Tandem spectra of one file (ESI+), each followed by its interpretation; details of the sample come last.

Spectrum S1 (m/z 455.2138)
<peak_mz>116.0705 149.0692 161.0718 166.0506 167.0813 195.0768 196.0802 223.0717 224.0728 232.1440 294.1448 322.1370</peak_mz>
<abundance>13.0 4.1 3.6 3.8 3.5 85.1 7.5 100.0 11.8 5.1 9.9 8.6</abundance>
<assignment>"C5H10NO2+" "" "" "" "" "C9H11N2O3+" "" "C10H11N2O4+" "" "C13H18N3O+" "C14H20N3O4+" ""</assignment>
Interpretation: Best ion formula, uncertain: C20H31N4O8+. This ion alone may not settle the call. Eluted at 146 s.

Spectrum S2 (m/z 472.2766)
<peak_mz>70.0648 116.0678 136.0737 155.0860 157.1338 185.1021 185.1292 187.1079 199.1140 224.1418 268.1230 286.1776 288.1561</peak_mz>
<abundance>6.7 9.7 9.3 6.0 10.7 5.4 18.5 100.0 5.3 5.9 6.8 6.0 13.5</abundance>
<assignment>"C4H8N+" "" "" "C12H11+" "C8H17N2O+" "" "C9H17N2O2+" "C8H15N2O3+" "" "" "" "" "C12H22N3O5+"</assignment>
Interpretation: Likely formula C21H37N5O7 ([M+H]+, ion C21H38N5O7+). Class: Polypeptides. This scan alone may not settle the call. Eluted at 150 s.

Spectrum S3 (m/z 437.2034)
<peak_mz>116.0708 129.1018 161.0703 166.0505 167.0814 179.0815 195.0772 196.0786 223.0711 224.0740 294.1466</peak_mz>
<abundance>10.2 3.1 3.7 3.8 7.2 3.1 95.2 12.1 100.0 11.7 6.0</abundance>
<assignment>"C5H10NO2+" "" "" "" "C8H11N2O2+" "" "C9H11N2O3+" "" "C10H11N2O4+" "" ""</assignment>
Interpretation: Best ion formula, uncertain: C20H29N4O7+. Eluted at 164 s.

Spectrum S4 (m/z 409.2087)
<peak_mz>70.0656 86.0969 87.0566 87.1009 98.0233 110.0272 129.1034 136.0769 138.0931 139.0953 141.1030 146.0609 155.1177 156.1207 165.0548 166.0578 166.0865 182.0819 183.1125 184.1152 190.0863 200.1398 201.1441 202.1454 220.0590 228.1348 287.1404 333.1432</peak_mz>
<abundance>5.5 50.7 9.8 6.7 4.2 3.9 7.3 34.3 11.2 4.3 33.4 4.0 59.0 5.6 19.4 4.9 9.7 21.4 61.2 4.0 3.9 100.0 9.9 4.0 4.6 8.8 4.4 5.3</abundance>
<assignment>"C4H8N+" "C5H12N+" "" "" "C4H4NO2+" "" "" "" "" "" "C7H13N2O+" "" "C8H15N2O+" "" "C9H9O3+" "" "C9H12NO2+" "C9H12NO3+" "C9H15N2O2+" "" "" "C9H18N3O2+" "" "" "" "C10H18N3O3+" "" ""</assignment>
Interpretation: [M+H]+ of C19H28N4O6; a weak lead is Asn-Leu-Tyr, CC(C)CC(NC(=O)C(N)CC(N)=O)C(=O)NC(Cc1ccc(O)cc1)C(=O)O or something close to it. Class: Polypeptides. Eluted at 165 s.
Possible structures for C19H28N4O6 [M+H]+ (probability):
- Asn-Leu-Tyr, CC(C)CC(NC(=O)C(N)CC(N)=O)C(=O)NC(Cc1ccc(O)cc1)C(=O)O (0.42)
- Asn-Ile-Tyr, CCC(C)C(NC(=O)C(N)CC(N)=O)C(=O)NC(Cc1ccc(O)cc1)C(=O)O (0.10)
- something else (0.48)

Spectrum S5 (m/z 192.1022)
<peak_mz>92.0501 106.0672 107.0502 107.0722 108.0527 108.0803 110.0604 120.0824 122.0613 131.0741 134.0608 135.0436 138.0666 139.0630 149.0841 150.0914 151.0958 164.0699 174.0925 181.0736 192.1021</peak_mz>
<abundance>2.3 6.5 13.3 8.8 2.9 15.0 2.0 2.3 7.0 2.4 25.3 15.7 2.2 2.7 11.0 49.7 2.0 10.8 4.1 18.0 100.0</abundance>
<assignment>"C6H6N+" "" "C7H7O+ (C4H7NO lost)" "C7H9N+•" "" "C7H10N+ (C4H4O2 lost)" "" "" "" "" "C8H8NO+ (C3H6O lost)" "C8H7O2+ (C3H7N lost)" "" "" "C9H11NO+•" "C9H12NO+ (C2H2O lost)" "" "C9H10NO2+ (C2H4 lost)" "C11H12NO+ (H2O lost)" "" "C11H14NO2+ precursor"</assignment>
Interpretation: The ion is C11H14NO2+. This scan alone may not settle the call. Eluted at 166 s.

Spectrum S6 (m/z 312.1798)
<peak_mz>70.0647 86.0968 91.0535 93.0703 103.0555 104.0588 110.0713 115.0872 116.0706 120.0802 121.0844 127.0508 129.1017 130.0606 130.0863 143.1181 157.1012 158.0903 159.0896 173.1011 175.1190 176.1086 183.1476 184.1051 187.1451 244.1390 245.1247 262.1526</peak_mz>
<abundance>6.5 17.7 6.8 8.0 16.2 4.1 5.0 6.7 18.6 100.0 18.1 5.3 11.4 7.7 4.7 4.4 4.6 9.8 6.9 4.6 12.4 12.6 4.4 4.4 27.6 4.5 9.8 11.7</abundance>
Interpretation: Fragments with one fitting formula: 116.0706 C5H10NO2+, 115.0872 C5H11N2O+, 110.0713 C5H8N3+, 93.0703 C7H9+, 86.0968 C5H12N+, 70.0647 C4H8N+. No formula scored well. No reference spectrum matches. Eluted at 169 s.

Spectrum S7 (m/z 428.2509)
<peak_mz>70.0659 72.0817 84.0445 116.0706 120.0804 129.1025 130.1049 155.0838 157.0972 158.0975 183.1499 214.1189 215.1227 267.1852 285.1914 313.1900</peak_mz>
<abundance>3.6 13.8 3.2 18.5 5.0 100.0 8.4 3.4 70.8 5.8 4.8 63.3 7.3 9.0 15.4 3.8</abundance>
<assignment>"" "C4H10N+" "" "C5H10NO2+" "C8H10N+" "C6H13N2O+" "" "" "C7H13N2O2+" "C11H12N+" "C10H19N2O+" "C9H16N3O3+" "" "C18H23N2+" "" ""</assignment>
Interpretation: [M+H]+ of C19H33N5O6; a weak lead is CC(C)C(NC(=O)CN)C(=O)NCC(=O)NC(C(=O)N1CCCC1C(=O)O)C(C)C or something close to it. Class: Polypeptides. Eluted at 170 s.
Possible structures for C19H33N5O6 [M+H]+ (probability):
- CC(C)C(NC(=O)CN)C(=O)NCC(=O)NC(C(=O)N1CCCC1C(=O)O)C(C)C (0.61)
- something else (0.39)

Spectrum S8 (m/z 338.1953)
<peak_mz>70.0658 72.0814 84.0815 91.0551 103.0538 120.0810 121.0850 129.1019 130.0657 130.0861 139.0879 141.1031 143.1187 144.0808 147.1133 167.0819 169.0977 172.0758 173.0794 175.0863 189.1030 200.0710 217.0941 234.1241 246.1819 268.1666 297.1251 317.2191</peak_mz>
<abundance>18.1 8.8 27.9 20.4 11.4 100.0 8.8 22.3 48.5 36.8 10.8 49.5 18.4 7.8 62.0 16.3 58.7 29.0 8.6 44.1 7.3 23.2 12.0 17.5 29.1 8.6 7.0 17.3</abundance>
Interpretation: Fragments with one fitting formula: 147.1133 C6H15N2O2+, 144.0808 C10H10N+, 130.0861 C6H12NO2+, 130.0657 C9H8N+, 129.1019 C6H13N2O+, 120.0810 C8H10N+, 103.0538 C8H7+, 72.0814 C4H10N+. No formula scored well. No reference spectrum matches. Eluted at 173 s.

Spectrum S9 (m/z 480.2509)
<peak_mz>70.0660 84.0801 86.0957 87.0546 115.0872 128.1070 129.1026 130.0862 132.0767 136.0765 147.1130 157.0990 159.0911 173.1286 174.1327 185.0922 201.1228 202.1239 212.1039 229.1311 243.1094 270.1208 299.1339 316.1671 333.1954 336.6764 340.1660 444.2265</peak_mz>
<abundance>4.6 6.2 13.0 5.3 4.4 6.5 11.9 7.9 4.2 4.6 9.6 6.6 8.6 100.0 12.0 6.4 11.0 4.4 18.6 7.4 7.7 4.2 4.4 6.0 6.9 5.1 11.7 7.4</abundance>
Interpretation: Fragments with one fitting formula: 173.1286 C8H17N2O2+, 147.1130 C6H15N2O2+, 130.0862 C6H12NO2+, 129.1026 C6H13N2O+, 128.1070 C7H14NO+. No formula scored well. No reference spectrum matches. Eluted at 178 s.

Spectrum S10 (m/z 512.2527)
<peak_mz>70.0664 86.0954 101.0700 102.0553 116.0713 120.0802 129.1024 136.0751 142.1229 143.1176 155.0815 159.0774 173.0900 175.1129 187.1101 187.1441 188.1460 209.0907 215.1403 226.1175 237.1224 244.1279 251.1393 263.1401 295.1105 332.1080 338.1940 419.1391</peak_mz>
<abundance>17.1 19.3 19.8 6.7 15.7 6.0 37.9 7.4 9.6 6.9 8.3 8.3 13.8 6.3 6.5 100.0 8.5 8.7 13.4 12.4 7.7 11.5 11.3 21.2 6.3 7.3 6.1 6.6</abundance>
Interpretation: Fragments with one fitting formula: 155.0815 C7H11N2O2+, 143.1176 C7H15N2O+, 142.1229 C8H16NO+, 129.1024 C6H13N2O+, 102.0553 C4H8NO2+. No formula scored well. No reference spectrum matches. Eluted at 179 s.

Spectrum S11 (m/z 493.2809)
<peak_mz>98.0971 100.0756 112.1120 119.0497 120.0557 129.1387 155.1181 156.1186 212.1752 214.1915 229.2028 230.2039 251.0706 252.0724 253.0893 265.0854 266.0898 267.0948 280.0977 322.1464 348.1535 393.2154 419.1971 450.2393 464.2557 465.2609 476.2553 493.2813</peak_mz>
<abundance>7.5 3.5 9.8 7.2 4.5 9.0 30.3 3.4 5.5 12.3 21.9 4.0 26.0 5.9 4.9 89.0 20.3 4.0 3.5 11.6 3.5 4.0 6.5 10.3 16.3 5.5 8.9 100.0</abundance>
<assignment>"C6H12N+" "" "C7H14N+" "C8H7O+" "C6H6N3+" "C7H17N2+" "C8H15N2O+" "" "C11H22N3O+" "C11H24N3O+" "C11H25N4O+" "" "C16H11O3+" "" "" "C17H13O3+" "" "" "" "" "" "" "C25H27N2O4+ (C3H10N2 lost)" "C26H32N3O4+ (C2H5N lost)" "C27H34N3O4+ (CH3N lost)" "" "C28H34N3O4+ (NH3 lost)" "C28H37N4O4+ precursor"</assignment>
Interpretation: [M+H]+ of C28H36N4O4; a weak lead is O=C1C2c3cc(ccc3OC2c2ccc(O)cc2)C2CC(O)=NCCCN1CCCCNCCCN2 or something close to it. Eluted at 186 s.
Possible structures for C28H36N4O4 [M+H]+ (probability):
- O=C1C2c3cc(ccc3OC2c2ccc(O)cc2)C2CC(O)=NCCCN1CCCCNCCCN2 (0.35)
- O=C1CC2NCCCNCCCCN(CCCN1)C(=O)C=Cc1ccc(O)c(c1)Oc1ccc2cc1 (0.12)
- O=C1CC2NCCCNCCCCN(CCCN1)C(=O)C1c3c(cccc32)OC1c1ccc(O)cc1 (0.11)
- O=C1CC2NCCCCNCCCN(CCCN1)C(=O)C1c3cc2ccc3OC1c1ccc(O)cc1 (0.06)
- something else (0.36)

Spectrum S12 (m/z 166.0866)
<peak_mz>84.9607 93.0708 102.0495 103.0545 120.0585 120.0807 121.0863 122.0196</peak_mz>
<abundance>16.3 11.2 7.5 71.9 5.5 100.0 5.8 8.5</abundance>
<assignment>"" "C7H9+ (C2H3NO2 lost)" "" "C8H7+ (CH5NO2 lost)" "" "C8H10N+ (CH2O2 lost)" "" ""</assignment>
Interpretation: [M+H]+ of C9H11NO2; probably Phenylalanine, NC(Cc1ccccc1)C(=O)O or a near isomer. Class: Carboxylic acids and derivatives. Eluted at 188 s.
Possible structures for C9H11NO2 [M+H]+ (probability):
- Phenylalanine, NC(Cc1ccccc1)C(=O)O (0.46)
- something else (0.54)

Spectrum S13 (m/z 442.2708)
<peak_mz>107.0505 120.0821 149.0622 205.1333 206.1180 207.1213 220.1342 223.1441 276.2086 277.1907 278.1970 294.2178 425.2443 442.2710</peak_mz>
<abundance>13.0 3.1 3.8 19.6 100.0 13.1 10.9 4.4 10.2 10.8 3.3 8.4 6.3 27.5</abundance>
<assignment>"" "" "" "C12H17N2O+" "C12H16NO2+" "" "C13H18NO2+" "C12H19N2O2+" "C18H28O2+•" "C16H25N2O2+" "" "C16H28N3O2+" "C25H33N2O4+ (NH3 lost)" "C25H36N3O4+ precursor"</assignment>
Interpretation: Likely formula C25H35N3O4 ([M+H]+, ion C25H36N3O4+). Class: Phenols. Eluted at 191 s.
Possible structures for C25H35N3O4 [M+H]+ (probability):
- NCCCCN(CCCNC(=O)CCc1ccc(O)cc1)C(=O)CCc1ccc(O)cc1 (in silico) (0.11)
- O=C(CCc1ccc(O)cc1)NCCCCNCCCNC(=O)CCc1ccc(O)cc1 (in silico) (0.05)
- something else (0.84)

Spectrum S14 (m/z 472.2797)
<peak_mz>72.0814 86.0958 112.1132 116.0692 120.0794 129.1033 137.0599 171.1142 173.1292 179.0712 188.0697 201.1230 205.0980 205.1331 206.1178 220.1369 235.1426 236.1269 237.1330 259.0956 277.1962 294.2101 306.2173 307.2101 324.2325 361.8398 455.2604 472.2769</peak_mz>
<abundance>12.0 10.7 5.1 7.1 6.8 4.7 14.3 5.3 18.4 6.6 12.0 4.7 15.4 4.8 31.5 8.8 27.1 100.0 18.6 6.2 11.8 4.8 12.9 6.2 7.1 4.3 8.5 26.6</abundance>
<assignment>"C4H10N+" "C5H12N+" "" "" "" "C6H13N2O+" "C8H9O2+" "" "C8H17N2O2+" "C10H11O3+" "" "C9H17N2O3+" "C11H13N2O2+" "C12H17N2O+" "C12H16NO2+" "" "" "" "" "" "C21H25+" "" "C17H28N3O2+" "" "C22H30NO+" "" "" "C26H38N3O5+ precursor"</assignment>
Interpretation: Likely formula C26H37N3O5 ([M+H]+, ion C26H38N3O5+). Class: Phenols. Eluted at 194 s.

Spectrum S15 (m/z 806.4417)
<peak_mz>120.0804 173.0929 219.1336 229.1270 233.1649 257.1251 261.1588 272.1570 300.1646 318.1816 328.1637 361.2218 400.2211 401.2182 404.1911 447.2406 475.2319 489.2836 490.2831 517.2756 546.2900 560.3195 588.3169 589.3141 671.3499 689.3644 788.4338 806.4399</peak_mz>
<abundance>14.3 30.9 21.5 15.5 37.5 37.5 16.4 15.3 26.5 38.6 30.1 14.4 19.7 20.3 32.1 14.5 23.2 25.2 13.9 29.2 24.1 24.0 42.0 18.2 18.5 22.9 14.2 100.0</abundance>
<assignment>"C8H10N+" "C7H13N2O3+" "C9H19N2O4+" "" "C14H21N2O+" "" "C13H19N5O+•" "C7H22N5O6+" "" "C17H24N3O3+" "C14H18N9O+" "C18H33O7+" "C18H26N9O2+" "" "C18H30NO9+" "" "" "" "" "C24H41N2O10+" "" "" "" "C31H45N2O9+" "" "" "" "C37H60N9O11+ precursor"</assignment>
Interpretation: Best ion formula, uncertain: C37H60N9O11+. Eluted at 200 s.

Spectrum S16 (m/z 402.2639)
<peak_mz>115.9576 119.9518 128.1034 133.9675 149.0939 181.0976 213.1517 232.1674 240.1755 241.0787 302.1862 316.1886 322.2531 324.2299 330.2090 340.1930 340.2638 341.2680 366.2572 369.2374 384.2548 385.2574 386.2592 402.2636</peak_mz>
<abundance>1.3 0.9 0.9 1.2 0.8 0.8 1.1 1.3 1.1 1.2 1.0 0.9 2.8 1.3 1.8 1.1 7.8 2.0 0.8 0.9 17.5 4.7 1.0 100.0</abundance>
<assignment>"" "" "" "" "" "" "" "" "C17H22N+" "" "" "" "C23H32N+ (CH4O4 lost)" "" "" "" "C23H34NO+ (CH2O3 lost)" "" "" "" "C24H34NO3+ (H2O lost)" "" "" "C24H36NO4+ precursor"</assignment>
Interpretation: Best ion formula, uncertain: C24H36NO4+. This scan alone may not settle the call. Eluted at 214 s.
Possible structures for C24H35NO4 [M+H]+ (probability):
- Aspochalasin M, CC1=CC2C=C(C)C(C)C3C(CC(C)C)NC(=O)C23C(=O)CCC(O)C(=O)CC1 (0.09)
- Aspochalasin P, CC1=CC2C=C(C)C(C)C3C(CC(C)C)NC(=O)C23C(=O)CCC(=O)C(O)CC1 (0.06)
- Aspochalasin D, CC1=CC2C=C(C)C(C)C3C(CC(C)C)N=C(O)C23C(=O)C=CC(O)C(O)CC1 (0.06)
- something else (0.79)

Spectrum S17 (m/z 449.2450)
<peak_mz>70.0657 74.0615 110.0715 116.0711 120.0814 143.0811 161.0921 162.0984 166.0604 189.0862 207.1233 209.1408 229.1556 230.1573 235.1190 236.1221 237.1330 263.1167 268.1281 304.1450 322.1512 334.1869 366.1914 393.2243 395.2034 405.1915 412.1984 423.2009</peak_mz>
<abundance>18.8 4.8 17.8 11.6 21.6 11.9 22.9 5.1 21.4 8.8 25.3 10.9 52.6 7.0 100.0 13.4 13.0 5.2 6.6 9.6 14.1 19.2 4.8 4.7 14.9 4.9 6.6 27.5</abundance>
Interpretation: Likely magnesium adduct ion: MgC17H37N4O8+. Eluted at 217 s.

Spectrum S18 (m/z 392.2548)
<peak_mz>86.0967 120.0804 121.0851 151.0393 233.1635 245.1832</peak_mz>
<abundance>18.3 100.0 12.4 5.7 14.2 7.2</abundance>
<assignment>"C5H12N+" "C8H10N+" "" "C8H7O3+" "" ""</assignment>
Interpretation: [M+H]+ of C21H33N3O4; a weak lead is Phe-Leu-Ile, CCC(C)C(NC(=O)C(CC(C)C)NC(=O)C(N)Cc1ccccc1)C(=O)O or something close to it. Class: Polypeptides. Eluted at 231 s.

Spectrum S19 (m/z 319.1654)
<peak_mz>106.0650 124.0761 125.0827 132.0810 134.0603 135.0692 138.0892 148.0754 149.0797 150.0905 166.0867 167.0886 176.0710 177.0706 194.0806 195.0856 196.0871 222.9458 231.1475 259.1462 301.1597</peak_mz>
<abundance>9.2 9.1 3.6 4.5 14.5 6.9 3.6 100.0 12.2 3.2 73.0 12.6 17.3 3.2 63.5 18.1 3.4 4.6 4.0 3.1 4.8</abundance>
<assignment>"C7H8N+" "C7H10NO+" "" "C9H10N+" "C8H8NO+" "" "" "C9H10NO+" "" "" "C9H12NO2+" "" "C10H10NO2+" "" "C10H12NO3+" "" "" "" "" "" ""</assignment>
Interpretation: Likely formula C17H22N2O4 ([M+H]+, ion C17H23N2O4+). Eluted at 233 s.

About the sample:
Organism: Acinonyx jubatus
Mass spectrometer: maXis
Sample metadata: method: C18 positive ESI maXis; material: feces; health: healthy; treatment: diet change to new meat diet; time: DAY 6
Study: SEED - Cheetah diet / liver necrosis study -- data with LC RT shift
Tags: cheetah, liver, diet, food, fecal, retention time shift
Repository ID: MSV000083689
